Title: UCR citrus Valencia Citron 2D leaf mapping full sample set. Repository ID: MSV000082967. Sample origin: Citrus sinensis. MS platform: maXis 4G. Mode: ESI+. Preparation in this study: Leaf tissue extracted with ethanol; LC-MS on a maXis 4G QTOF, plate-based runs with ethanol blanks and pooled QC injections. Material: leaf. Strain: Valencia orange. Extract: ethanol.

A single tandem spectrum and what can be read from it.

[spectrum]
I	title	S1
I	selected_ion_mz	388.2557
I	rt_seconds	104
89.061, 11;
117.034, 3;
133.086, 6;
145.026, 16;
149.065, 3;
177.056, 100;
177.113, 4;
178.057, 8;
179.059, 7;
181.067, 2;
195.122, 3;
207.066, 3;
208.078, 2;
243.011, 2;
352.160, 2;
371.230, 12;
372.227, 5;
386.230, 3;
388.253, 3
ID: Tentative composition C16H38NO9+. This spectrum alone may not be enough to confirm it.
